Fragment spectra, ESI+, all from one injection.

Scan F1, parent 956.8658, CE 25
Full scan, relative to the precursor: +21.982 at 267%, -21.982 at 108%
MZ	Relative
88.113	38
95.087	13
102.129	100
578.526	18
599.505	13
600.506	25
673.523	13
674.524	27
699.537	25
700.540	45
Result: Ion formula probably C61H114NO6+. Class: Glycerolipids. This scan alone may not settle the call. Confidence 0.84. Eluted at 1004 s.
Annotated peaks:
  95.087: C7H11+
  600.506: C38H66NO4+

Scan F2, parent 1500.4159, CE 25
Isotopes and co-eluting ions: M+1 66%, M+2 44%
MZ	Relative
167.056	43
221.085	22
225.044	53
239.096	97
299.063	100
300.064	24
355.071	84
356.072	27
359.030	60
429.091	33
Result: Likely siloxane background ion. Confidence 0.95. Eluted at 1005 s.

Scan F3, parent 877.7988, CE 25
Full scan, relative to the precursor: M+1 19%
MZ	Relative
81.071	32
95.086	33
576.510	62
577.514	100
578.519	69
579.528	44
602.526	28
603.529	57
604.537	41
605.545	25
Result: Ion formula probably C54H105N2O6+. Another ion of the same compound would help confirm this. Confidence 0.87. Eluted at 1006 s.
Annotated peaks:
  81.071: C6H9+
  95.086: C7H11+
  577.514: C36H67NO4+•
  578.519: C36H68NO4+
  603.529: C38H69NO4+•
  604.537: C38H70NO4+
  605.545: C38H71NO4+•

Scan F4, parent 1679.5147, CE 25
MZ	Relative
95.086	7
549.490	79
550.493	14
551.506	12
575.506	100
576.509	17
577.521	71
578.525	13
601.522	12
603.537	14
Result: Composition C106H200NO12+; not identified further. Another ion of the same compound would help confirm this. Much of the strong signal is not assigned to this ion. Eluted at 1006 s.

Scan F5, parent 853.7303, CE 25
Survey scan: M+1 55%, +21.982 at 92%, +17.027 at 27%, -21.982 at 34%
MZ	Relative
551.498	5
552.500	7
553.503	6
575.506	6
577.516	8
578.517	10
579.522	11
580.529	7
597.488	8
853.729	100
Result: Composition C53H98NaO6+; not identified further. Another ion of the same compound would help confirm this. Eluted at 1006 s.

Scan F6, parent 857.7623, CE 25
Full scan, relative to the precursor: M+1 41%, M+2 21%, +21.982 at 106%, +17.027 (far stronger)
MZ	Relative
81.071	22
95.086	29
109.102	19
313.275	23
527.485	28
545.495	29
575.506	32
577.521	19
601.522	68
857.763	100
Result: Likely formula C55H100O6 ([M+H]+, ion C55H101O6+). Class: Glycerolipids. Confidence 0.89. Eluted at 1007 s.
Annotated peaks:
  81.071: C6H9+
  95.086: C7H11+
  109.102: C8H13+
  527.485: C36H63O2+
  545.495: C36H65O3+
  601.522: C39H69O4+
  857.763: C55H101O6+ (precursor)

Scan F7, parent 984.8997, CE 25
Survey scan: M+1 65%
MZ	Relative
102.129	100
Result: Ion formula probably C63H118NO6+. This scan alone may not settle the call. Confidence 0.84. Eluted at 1007 s.

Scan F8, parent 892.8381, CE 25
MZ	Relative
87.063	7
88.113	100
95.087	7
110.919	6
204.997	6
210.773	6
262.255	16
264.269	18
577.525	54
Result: Ion formula probably C56H110NO6+. Class: Glycerolipids. Confidence 0.85. Eluted at 1008 s.
Annotated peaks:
  95.087: C7H11+
  262.255: C18H32N+
  577.525: C37H69O4+

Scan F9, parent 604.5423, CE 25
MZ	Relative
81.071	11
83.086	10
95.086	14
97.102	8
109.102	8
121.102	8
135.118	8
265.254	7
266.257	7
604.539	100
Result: Fragments with one fitting formula: 135.118 C10H15+, 121.102 C9H13+, 109.102 C8H13+, 97.102 C7H13+, 95.086 C7H11+, 83.086 C6H11+, 81.071 C6H9+. Eluted at 1008 s.

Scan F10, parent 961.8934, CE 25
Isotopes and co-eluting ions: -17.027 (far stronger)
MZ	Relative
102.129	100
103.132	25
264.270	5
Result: Ion formula probably C60H117N2O6+. Another ion of the same compound would help confirm this. Confidence 0.79. Eluted at 1008 s.
Annotated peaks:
  102.129: C6H16N+

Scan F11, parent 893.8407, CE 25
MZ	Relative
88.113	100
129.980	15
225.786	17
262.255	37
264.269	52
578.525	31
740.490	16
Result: Ion formula probably C56H110NO6+. Class: Glycerolipids. What was isolated is the M+1 isotope of that ion. Confidence 0.83. Eluted at 1009 s.

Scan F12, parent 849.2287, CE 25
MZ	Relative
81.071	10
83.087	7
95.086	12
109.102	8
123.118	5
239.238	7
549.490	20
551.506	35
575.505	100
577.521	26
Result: Fragments with one fitting formula: 123.118 C9H15+, 109.102 C8H13+, 95.086 C7H11+, 83.087 C6H11+, 81.071 C6H9+. Eluted at 1009 s.

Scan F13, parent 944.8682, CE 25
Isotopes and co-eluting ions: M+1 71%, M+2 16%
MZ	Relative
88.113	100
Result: Composition C60H114NO6+; not identified further. This scan alone may not settle the call. Confidence 0.91. Eluted at 1009 s.

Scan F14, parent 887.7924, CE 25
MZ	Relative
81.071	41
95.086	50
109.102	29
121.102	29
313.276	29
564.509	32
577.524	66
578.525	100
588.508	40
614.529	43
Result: Composition C56H104NO6+; not identified further. Class: Glycerolipids. What was isolated is the M+1 isotope of that ion. Confidence 0.92. Eluted at 1010 s.

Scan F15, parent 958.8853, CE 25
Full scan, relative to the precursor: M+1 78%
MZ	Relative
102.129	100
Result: Ion formula probably C61H116NO6+. This scan alone may not settle the call. Confidence 0.88. Eluted at 1010 s.

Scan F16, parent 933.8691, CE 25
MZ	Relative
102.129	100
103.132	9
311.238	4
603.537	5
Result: Composition C59H114NO6+; not identified further. Class: Glycerolipids. What was isolated is the M+1 isotope of that ion. Confidence 0.95. Eluted at 1011 s.

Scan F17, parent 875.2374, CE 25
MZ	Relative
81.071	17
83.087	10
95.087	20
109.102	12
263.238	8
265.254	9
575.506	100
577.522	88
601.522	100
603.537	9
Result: Fragments with one fitting formula: 109.102 C8H13+, 95.087 C7H11+, 83.087 C6H11+, 81.071 C6H9+. The spectrum may be mixed. Eluted at 1011 s.

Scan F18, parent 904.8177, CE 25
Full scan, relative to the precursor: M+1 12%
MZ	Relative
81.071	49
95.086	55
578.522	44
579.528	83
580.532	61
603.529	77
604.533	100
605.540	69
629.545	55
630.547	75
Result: Ion formula probably C57H108NO6+. What was isolated is the M+2 isotope of that ion. Confidence 0.70. Eluted at 1012 s.

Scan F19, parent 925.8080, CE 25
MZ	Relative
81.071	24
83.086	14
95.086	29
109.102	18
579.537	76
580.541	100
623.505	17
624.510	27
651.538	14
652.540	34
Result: Composition C59H106NO6+; not identified further. What was isolated is the M+1 isotope of that ion. Eluted at 1013 s.

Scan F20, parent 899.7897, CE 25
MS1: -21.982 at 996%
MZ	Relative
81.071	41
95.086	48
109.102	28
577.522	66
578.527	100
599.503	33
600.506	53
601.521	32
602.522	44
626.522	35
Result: Composition C57H104NO6+; not identified further. Class: Glycerolipids. What was isolated is the M+1 isotope of that ion. Confidence 0.98. Eluted at 1013 s.

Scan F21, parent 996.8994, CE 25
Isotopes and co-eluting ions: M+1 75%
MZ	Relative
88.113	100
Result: Ion formula probably C64H118NO6+. Confidence 0.82. Eluted at 1013 s.

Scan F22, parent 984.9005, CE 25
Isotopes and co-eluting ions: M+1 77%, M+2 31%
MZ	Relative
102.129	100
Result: Ion formula probably C63H118NO6+. Confidence 0.86. Eluted at 1013 s.

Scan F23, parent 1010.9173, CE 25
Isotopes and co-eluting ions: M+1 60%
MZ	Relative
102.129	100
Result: Ion formula probably C65H120NO6+. This scan alone may not settle the call. Confidence 0.70. Eluted at 1014 s.

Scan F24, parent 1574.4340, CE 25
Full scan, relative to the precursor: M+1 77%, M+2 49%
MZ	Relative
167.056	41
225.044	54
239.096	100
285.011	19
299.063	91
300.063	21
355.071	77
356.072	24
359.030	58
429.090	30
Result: Likely siloxane background ion. Confidence 0.95. Eluted at 1014 s.

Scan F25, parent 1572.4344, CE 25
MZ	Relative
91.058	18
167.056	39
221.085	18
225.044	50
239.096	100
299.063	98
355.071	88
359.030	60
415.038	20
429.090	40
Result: Likely siloxane background ion. Confidence 0.95. Eluted at 1015 s.

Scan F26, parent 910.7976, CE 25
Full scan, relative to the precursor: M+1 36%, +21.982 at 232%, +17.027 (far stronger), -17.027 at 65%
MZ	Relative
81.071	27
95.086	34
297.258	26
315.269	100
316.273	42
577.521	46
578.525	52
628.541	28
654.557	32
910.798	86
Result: Ion formula probably C59H105O6+. What was isolated is the M+1 isotope of that ion. Eluted at 1015 s.

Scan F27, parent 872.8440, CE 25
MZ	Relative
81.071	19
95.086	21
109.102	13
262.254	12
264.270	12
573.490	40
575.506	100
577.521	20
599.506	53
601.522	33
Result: Fragments with one fitting formula: 109.102 C8H13+, 95.086 C7H11+, 81.071 C6H9+. The spectrum may be mixed. Eluted at 1015 s.

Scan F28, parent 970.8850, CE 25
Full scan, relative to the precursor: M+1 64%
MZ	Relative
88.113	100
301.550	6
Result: Ion formula probably C62H116NO6+. This scan alone may not settle the call. Confidence 0.89. Eluted at 1015 s.

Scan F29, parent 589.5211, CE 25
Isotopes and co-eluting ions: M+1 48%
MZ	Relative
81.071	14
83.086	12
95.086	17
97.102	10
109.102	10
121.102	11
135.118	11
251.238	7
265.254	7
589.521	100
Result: Ion formula probably C38H69O4+. Eluted at 1016 s.
Annotated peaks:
  81.071: C6H9+
  83.086: C6H11+
  95.086: C7H11+
  97.102: C7H13+
  109.102: C8H13+
  121.102: C9H13+
  135.118: C10H15+
  589.521: C38H69O4+ (precursor)

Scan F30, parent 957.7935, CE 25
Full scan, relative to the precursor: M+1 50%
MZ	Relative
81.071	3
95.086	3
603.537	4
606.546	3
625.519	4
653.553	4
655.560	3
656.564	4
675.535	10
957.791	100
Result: Composition C61H106NaO6+; not identified further. Another ion of the same compound would help confirm this. Eluted at 1016 s.

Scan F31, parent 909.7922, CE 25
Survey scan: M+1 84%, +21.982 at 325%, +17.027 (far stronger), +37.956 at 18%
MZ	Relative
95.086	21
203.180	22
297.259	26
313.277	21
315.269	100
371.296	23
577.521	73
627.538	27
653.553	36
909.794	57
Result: Ion formula probably C59H105O6+. Eluted at 1016 s.

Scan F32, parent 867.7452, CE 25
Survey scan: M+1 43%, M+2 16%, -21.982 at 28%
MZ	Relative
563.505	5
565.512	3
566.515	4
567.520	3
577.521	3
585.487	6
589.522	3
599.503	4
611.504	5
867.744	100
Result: Ion formula probably C54H100NaO6+. Class: Glycerolipids. Confidence 0.76. Eluted at 1016 s.
Annotated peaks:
  563.505: C34H68NaO4+
  567.520: C39H67O2+
  577.521: C35H70NaO4+
  611.504: C38H68NaO4+
  867.744: C54H100NaO6+ (precursor)

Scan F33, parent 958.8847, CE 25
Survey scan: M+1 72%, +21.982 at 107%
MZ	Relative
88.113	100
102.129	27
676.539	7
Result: Ion formula probably C61H116NO6+. This scan alone may not settle the call. Confidence 0.90. Eluted at 1017 s.

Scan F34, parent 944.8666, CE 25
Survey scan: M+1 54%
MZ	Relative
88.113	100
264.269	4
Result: Ion formula probably C60H114NO6+. Class: Glycerolipids. Confidence 0.85. Eluted at 1017 s.

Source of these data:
Mass spectrometer: Thermo Q Exactive Plus Orbitrap
Study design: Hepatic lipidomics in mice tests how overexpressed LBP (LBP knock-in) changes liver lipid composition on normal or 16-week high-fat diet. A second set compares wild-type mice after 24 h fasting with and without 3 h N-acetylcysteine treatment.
Run type: pooled QC
Method: positive mode, reversed phase C18
Sample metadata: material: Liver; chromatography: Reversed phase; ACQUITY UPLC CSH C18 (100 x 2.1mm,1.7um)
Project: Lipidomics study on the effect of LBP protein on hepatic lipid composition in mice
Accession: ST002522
